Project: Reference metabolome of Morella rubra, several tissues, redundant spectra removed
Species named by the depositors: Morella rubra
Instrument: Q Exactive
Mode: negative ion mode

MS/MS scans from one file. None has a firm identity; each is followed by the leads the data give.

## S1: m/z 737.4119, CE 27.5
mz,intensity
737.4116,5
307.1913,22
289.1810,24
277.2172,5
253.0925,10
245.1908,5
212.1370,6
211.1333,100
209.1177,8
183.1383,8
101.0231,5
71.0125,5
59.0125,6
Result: Fragment formulas: 307.1913 C18H27O4-, 289.1810 C18H25O3-, 211.1333 C12H19O3-. Likely formula C39H62O13 ([M-H]-, ion C39H61O13-).

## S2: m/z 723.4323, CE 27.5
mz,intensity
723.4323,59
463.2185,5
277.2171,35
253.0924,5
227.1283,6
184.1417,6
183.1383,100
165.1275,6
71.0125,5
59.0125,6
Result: Ion formula probably C39H63O12-.

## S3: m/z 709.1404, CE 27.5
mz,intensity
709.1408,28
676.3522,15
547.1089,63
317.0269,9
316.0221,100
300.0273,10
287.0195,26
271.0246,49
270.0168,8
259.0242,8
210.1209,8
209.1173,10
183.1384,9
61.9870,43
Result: Ion formula probably C34H29O17-.

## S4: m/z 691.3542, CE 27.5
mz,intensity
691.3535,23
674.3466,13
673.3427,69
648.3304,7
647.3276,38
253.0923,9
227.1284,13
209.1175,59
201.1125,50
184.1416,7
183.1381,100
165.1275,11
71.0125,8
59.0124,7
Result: Likely formula C33H56O15 ([M-H]-, ion C33H55O15-).

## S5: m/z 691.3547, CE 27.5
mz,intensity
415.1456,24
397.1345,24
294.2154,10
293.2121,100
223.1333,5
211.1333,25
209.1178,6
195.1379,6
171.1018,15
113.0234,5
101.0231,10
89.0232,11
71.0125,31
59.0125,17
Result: Ion formula probably C33H55O15-.

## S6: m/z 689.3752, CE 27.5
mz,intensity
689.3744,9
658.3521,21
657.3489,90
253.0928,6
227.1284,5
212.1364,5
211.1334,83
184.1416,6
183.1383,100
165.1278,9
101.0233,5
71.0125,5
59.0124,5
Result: Precursor loses CH4O to 657.3489. Likely formula C34H58O14 ([M-H]-, ion C34H57O14-).

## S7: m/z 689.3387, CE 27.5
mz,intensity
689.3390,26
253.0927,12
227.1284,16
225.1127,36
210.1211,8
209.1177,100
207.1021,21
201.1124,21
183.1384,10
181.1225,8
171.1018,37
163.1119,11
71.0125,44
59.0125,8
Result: Peaks explained: 227.1284 C12H19O4-, 225.1127 C12H17O4-, 209.1177 C12H17O3-, 207.1021 C12H15O3-, 201.1124 C10H17O4-, 171.1018 C9H15O3-. Ion formula probably C33H53O15-.

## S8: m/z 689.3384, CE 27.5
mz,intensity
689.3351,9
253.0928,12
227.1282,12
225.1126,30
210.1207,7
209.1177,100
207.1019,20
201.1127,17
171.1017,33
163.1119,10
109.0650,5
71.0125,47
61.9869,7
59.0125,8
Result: Ion formula probably C33H53O15-.

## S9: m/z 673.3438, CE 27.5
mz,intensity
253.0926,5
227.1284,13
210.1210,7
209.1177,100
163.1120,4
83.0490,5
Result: Fragment formulas: 253.0926 C9H17O8-, 227.1284 C12H19O4-, 209.1177 C12H17O3-, 163.1120 C11H15O-. Probably MGDG 24:4;O4, C33H54O14, as [M-H]-.

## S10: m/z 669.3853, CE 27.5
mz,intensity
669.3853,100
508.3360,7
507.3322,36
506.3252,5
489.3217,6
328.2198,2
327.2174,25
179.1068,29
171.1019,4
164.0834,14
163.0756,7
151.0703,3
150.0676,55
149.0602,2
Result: Precursor loses C6H10O5 to 507.3322, C6H12O6 to 489.3217.

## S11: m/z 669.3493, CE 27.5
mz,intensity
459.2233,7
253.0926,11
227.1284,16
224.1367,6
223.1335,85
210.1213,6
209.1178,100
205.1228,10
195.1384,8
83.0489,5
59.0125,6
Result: Ion formula probably C34H53O13-.

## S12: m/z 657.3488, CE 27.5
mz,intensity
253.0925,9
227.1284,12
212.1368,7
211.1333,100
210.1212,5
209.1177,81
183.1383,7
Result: Main product ions: 227.1284 C12H19O4-, 211.1333 C12H19O3-, 209.1177 C12H17O3-. Likely formula C33H54O13 ([M-H]-, ion C33H53O13-).

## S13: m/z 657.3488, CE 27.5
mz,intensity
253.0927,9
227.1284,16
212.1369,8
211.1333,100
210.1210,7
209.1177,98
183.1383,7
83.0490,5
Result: Main product ions: 253.0927 C9H17O8-, 227.1284 C12H19O4-, 211.1333 C12H19O3-, 209.1177 C12H17O3-, 183.1383 C11H19O2-. Likely formula C33H54O13 ([M-H]-, ion C33H53O13-).

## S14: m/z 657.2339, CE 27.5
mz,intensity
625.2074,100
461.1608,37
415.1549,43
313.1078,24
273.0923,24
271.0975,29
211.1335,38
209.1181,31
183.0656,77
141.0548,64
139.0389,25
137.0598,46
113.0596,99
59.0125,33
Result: Precursor loses CH4O to 625.2074.

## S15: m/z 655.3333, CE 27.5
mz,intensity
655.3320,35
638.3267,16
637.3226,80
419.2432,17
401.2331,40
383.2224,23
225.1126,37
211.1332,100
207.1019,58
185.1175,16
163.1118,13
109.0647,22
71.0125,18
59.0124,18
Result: Precursor loses H2O to 637.3226. Main product ions: 637.3226 C33H49O12-, 401.2331 C24H33O5-, 211.1332 C12H19O3-, 207.1019 C12H15O3-. Ion formula probably C33H51O13-.

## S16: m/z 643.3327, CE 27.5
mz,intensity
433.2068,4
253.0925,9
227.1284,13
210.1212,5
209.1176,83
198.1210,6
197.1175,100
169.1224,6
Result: Main product ions: 209.1176 C12H17O3-, 197.1175 C11H17O3-. Likely formula C32H52O13 ([M-H]-, ion C32H51O13-).

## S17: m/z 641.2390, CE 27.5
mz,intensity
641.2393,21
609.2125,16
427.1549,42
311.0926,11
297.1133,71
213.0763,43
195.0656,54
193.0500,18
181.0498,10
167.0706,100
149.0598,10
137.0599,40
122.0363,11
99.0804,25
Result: Precursor loses CH4O to 609.2125. Fragments with one fitting formula: 122.0363 C5H4N3O-.

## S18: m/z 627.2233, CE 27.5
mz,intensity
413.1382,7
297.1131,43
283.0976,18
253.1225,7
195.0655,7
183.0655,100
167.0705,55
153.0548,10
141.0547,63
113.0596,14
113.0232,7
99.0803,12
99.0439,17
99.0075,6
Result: No confident match or formula.

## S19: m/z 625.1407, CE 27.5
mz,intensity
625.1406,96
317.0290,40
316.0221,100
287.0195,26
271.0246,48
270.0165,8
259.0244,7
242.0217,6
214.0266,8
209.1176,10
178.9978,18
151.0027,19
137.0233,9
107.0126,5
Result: [M-H]- of C27H30O17; a weak lead is myricetin 3-O-[beta-glucosyl-(1->2)-rhamnoside], CC1OC(Oc2c(-c3cc(O)c(O)c(O)c3)oc3cc(O)cc(O)c3c2=O)C(OC2OC(CO)C(O)C(O)C2O)C(O)C1O or something close to it. Class: Flavonoids.
Ranked candidates for C27H30O17 [M-H]-: myricetin 3-O-[beta-glucosyl-(1->2)-rhamnoside], CC1OC(Oc2c(-c3cc(O)c(O)c(O)c3)oc3cc(O)cc(O)c3c2=O)C(OC2OC(CO)C(O)C(O)C2O)C(O)C1O 0.23; myricetin-3-rutinoside, CC1OC(OCC2OC(Oc3c(-c4cc(O)c(O)c(O)c4)oc4cc(O)cc(O)c4c3=O)C(O)C(O)C2O)C(O)C(O)C1O 0.13; CC1OC(Oc2c(-c3cc(O)c(O)c(O)c3)oc3cc(O)cc(O)c3c2=O)C(O)C(OC2OC(CO)C(O)C(O)C2O)C1O 0.05; other 0.59

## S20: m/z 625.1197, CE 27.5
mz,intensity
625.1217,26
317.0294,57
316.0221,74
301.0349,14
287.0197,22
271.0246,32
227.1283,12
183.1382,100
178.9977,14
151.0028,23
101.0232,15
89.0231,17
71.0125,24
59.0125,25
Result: Likely formula C30H26O15 ([M-H]-, ion C30H25O15-).

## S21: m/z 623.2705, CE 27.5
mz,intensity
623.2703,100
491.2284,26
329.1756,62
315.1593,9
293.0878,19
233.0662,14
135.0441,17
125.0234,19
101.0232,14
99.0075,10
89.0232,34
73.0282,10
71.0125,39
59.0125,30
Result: Precursor loses C5H8O4 to 491.2284.

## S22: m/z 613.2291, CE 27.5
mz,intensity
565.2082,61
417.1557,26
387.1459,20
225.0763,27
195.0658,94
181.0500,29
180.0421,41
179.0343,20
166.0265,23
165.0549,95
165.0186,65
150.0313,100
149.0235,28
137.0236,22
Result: Fragments: 565.2082 C31H33O10-, 225.0763 C11H13O5-, 195.0658 C10H11O4-, 181.0500 C9H9O4-, 165.0549 C9H9O3-, 165.0186 C8H5O4-. The ion is C32H37O12-. Class: Furanoid lignans.

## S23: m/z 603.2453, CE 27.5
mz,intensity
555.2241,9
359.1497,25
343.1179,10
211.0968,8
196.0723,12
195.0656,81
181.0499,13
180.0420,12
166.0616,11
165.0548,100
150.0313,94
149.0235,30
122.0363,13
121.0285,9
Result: Fragments with one fitting formula: 150.0313 C6H4N3O2-, 122.0363 C5H4N3O-. Ranked ion formulas (unconfirmed): C32H35N4O8- (score 0.18, explains 96%).

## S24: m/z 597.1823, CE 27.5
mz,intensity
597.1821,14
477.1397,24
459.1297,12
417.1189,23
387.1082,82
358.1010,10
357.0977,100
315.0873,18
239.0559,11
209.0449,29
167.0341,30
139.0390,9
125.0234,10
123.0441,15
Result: Precursor loses C6H12O6 to 417.1189. Tentatively Phloretin + C-Hex, C-Hex, O=C(CCc1ccc(O)cc1)c1c(O)c(C2OC(CO)C(O)C(O)C2O)c(O)c(C2OC(CO)C(O)C(O)C2O)c1O (C27H34O15, [M-H]-).
Ranked candidates for C27H34O15 [M-H]-: Phloretin + C-Hex, C-Hex, O=C(CCc1ccc(O)cc1)c1c(O)c(C2OC(CO)C(O)C(O)C2O)c(O)c(C2OC(CO)C(O)C(O)C2O)c1O 0.53; other 0.47

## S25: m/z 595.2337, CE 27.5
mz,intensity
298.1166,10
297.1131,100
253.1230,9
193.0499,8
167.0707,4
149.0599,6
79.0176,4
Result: Ion formula probably C36H35O8-.

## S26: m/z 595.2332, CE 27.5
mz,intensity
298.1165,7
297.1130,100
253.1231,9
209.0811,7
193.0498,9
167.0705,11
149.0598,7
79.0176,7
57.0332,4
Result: Fragments: 297.1130 C18H17O4-, 253.1231 C17H17O2-, 193.0498 C10H9O4-. Ion formula probably C36H35O8-.

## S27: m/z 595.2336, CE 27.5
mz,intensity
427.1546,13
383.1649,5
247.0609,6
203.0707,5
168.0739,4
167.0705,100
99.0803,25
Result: Not annotated.

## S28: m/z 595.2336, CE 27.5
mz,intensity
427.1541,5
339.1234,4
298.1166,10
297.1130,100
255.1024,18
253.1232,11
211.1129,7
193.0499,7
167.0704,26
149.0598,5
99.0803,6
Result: Fragments: 427.1541 C27H23O5-, 297.1130 C18H17O4-, 255.1024 C16H15O3-, 253.1232 C17H17O2-, 211.1129 C15H15O-, 193.0499 C10H9O4-. Ion formula probably C36H35O8-.

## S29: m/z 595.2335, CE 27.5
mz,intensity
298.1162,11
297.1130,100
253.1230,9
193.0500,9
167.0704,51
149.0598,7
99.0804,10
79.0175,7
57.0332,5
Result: Ion formula probably C36H35O8-.
